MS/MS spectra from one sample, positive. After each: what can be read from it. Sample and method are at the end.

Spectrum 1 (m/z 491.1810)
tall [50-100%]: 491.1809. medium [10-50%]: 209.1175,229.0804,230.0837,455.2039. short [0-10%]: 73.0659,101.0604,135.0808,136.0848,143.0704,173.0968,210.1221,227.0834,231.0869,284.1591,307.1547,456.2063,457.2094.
Fragments with one fitting formula: 135.0808 C9H11O+, 101.0604 C5H9O2+. tR 483 s.

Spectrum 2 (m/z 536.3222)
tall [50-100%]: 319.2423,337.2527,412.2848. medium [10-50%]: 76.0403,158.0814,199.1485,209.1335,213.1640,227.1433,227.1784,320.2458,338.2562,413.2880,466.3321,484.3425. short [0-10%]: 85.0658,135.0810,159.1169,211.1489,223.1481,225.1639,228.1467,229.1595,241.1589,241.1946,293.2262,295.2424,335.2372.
Fragments with one fitting formula: 159.1169 C12H15+, 158.0814 C7H12NO3+, 135.0810 C9H11O+, 85.0658 C5H9O+. tR 482 s.

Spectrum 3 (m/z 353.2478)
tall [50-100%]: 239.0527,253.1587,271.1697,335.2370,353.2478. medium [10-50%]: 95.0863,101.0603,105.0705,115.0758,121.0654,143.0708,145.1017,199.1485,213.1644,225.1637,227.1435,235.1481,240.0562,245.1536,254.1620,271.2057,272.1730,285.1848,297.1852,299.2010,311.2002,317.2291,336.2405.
Best ion formula, uncertain: C24H33O2+. A better scan would help confirm this. Estimated probability 0.83. tR 484 s.
Assigned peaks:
95.0863: C7H11+
101.0603: C5H9O2+
105.0705: C8H9+
115.0758: C6H11O2+
121.0654: C8H9O+
145.1017: C11H13+
199.1485: C15H19+
213.1644: C16H21+
225.1637: C17H21+
227.1435: C16H19O+
235.1481: C18H19+
245.1536: C16H21O2+
253.1587: C18H21O+
271.1697: C18H23O2+ (C6H10 lost)
271.2057: C19H27O+ (C5H6O lost)
285.1848: C19H25O2+ (C5H8 lost)
297.1852: C20H25O2+ (C4H8 lost)
299.2010: C20H27O2+ (C4H6 lost)
311.2002: C21H27O2+ (C3H6 lost)
335.2370: C24H31O+ (H2O lost)
353.2478: C24H33O2+ precursor

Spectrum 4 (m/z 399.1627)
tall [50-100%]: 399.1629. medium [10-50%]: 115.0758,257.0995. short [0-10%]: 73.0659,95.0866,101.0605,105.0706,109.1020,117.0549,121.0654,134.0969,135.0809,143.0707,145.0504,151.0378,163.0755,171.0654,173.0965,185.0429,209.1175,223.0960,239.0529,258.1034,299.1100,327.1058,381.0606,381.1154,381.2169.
Ranked ion formulas (unconfirmed): C17H28NaO9+ (score 0.18, explains 76%). Fragments with one fitting formula: 135.0809 C9H11O+, 134.0969 C9H12N+, 121.0654 C8H9O+, 117.0549 C5H9O3+, 115.0758 C6H11O2+, 105.0706 C8H9+, 101.0605 C5H9O2+. tR 480 s.

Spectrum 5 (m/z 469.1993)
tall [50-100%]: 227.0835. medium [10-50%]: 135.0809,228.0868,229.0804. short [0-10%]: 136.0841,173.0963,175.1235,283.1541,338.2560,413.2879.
Ranked ion formulas (unconfirmed): C22H33N2O7S+ (score 0.38, explains 86%). Fragments with one fitting formula: 135.0809 C9H11O+. tR 483 s.

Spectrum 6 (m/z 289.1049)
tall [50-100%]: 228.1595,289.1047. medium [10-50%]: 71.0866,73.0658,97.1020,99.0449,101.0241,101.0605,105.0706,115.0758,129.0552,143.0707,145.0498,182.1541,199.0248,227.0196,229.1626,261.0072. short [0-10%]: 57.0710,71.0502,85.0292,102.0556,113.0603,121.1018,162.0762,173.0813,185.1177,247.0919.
Fragments with one fitting formula: 129.0552 C6H9O3+, 121.1018 C9H13+, 115.0758 C6H11O2+, 113.0603 C6H9O2+, 105.0706 C8H9+, 102.0556 C4H8NO2+, 101.0605 C5H9O2+, 101.0241 C4H5O3+, 99.0449 C5H7O2+, 97.1020 C7H13+, 85.0292 C4H5O2+. tR 483 s.

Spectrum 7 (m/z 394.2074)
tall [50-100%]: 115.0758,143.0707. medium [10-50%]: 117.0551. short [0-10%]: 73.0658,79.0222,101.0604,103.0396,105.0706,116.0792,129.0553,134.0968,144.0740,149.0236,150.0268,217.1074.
Best ion formula, uncertain: C17H32NO9+. Estimated probability 0.64. tR 481 s.
Assigned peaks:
73.0658: C4H9O+
101.0604: C5H9O2+
115.0758: C6H11O2+
117.0551: C5H9O3+
217.1074: C10H17O5+

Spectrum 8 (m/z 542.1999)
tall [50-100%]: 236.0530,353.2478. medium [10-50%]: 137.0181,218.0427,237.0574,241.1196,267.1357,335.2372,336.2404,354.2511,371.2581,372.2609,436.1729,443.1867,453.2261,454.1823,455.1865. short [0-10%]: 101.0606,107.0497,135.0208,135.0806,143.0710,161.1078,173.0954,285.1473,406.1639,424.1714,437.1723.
Best ion formula, uncertain: C26H33NNaO10+. Another ion of the same compound would help confirm this. Estimated probability 0.73. tR 482 s.
Assigned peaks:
101.0606: C5H9O2+
107.0497: C7H7O+
135.0806: C9H11O+
218.0427: C9H9NNaO4+
236.0530: C9H11NNaO5+
267.1357: C16H20NaO2+
285.1473: C16H22NaO3+
406.1639: C22H25NNaO5+
436.1729: C23H27NNaO6+

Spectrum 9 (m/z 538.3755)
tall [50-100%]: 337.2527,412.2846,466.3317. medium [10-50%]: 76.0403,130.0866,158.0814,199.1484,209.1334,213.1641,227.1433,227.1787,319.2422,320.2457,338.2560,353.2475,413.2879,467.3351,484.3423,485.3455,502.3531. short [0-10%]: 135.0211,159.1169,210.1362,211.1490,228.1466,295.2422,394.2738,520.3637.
C30H52NO7+; most likely C30H51NO7 as [M+H]+. No structure assigned. Estimated probability 0.87. tR 482 s.
Assigned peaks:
76.0403: C2H6NO2+
130.0866: C6H12NO2+
158.0814: C7H12NO3+
159.1169: C12H15+
199.1484: C15H19+
209.1334: C16H17+
211.1490: C16H19+
213.1641: C16H21+
227.1433: C16H19O+
295.2422: C22H31+
412.2846: C23H40O6+•
466.3317: C30H44NO3+ (H8O4 lost)
484.3423: C30H46NO4+ (3 H2O lost)
502.3531: C30H48NO5+ (2 H2O lost)
520.3637: C30H50NO6+ (H2O lost)

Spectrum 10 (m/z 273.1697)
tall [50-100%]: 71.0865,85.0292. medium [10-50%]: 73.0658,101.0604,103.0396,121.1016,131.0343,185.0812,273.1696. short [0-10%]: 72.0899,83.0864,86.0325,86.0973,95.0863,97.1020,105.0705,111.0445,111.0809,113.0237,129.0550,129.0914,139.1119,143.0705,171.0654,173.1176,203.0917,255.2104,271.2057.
Fragments with one fitting formula: 173.1176 C9H17O3+, 131.0343 C5H7O4+, 121.1016 C9H13+, 113.0237 C5H5O3+, 103.0396 C4H7O3+, 101.0604 C5H9O2+, 85.0292 C4H5O2+. tR 481 s.

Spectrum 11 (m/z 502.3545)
tall [50-100%]: 319.2421,337.2526,466.3316,502.3536. medium [10-50%]: 76.0402,101.0605,130.0868,135.0808,158.0811,170.0450,173.0959,185.1328,209.1336,211.1120,213.1281,213.1635,227.1432,239.1065,318.1487,320.2458,338.2561,412.2857,413.2808,429.2999,430.3026,467.3346,484.3419,485.3457.
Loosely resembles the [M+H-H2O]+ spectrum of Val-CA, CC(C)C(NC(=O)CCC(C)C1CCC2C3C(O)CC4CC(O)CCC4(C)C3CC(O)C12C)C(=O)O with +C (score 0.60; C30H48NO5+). Fragments with one fitting formula: 135.0808 C9H11O+, 130.0868 C6H12NO2+, 101.0605 C5H9O2+, 76.0402 C2H6NO2+. tR 484 s.

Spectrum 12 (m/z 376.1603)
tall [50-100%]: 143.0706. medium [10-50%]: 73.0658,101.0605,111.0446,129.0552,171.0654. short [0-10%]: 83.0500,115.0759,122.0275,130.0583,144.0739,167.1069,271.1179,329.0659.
Ranked ion formulas (unconfirmed): C16H26NO9+ (score 0.84, explains 70%). The first would be C16H22O9 as [M+NH4]+. Assuming C16H26NO9+: main product ions: 171.0654 C8H11O4+, 167.1069 C10H15O2+, 129.0552 C6H9O3+, 111.0446 C6H7O2+, 101.0605 C5H9O2+, 73.0658 C4H9O+. tR 479 s.

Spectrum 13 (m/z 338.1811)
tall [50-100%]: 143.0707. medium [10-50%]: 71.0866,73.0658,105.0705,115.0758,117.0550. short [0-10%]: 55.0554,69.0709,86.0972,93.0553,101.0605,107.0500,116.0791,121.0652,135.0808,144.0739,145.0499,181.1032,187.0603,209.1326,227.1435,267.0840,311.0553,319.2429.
Best ion formula, uncertain: C14H28NO8+. Another ion of the same compound would help confirm this. Estimated probability 0.77. tR 482 s.
Assigned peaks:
69.0709: C5H9+
71.0866: C5H11+
73.0658: C4H9O+
101.0605: C5H9O2+
105.0705: C8H9+
115.0758: C6H11O2+
117.0550: C5H9O3+

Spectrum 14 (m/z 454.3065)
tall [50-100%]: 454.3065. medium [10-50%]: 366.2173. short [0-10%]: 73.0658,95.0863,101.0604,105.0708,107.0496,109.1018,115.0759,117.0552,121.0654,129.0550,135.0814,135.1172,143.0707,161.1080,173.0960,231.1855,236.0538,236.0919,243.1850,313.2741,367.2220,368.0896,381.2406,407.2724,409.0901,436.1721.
Ranked ion formulas (unconfirmed): C27H40N3O3+ (score 0.27, explains 66%). Fragments with one fitting formula: 161.1080 C10H13N2+, 135.1172 C10H15+, 135.0814 C9H11O+, 129.0550 C6H9O3+, 121.0654 C8H9O+, 117.0552 C5H9O3+, 115.0759 C6H11O2+, 109.1018 C8H13+, 107.0496 C7H7O+, 105.0708 C8H9+, 101.0604 C5H9O2+, 95.0863 C7H11+. tR 482 s.

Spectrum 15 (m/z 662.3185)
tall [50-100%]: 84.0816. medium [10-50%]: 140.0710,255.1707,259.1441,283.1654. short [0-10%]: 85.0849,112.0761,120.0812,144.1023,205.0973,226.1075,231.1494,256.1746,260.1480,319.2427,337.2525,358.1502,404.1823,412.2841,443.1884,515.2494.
Best ion formula, uncertain: C35H44N5O8+. Class: Carboxylic acids and derivatives. Estimated probability 0.77. tR 479 s.
Assigned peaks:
84.0816: C5H10N+
112.0761: C6H10NO+
120.0812: C8H10N+
140.0710: C7H10NO2+
144.1023: C7H14NO2+
205.0973: C11H13N2O2+
226.1075: C11H16NO4+
231.1494: C14H19N2O+
255.1707: C13H23N2O3+
259.1441: C15H19N2O2+
283.1654: C14H23N2O4+
404.1823: C20H26N3O6+

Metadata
Organism or sample type: Fusarium fujikuroi
Mass spectrometer: Q Exactive
Sample metadata: treatment: conditioned medium of R. solanacearum GMI1000 (ralsolamycin producer); medium: high-nitrogen ICI medium (60 mM NH4NO3); material: culture extract
Study: Fusarium
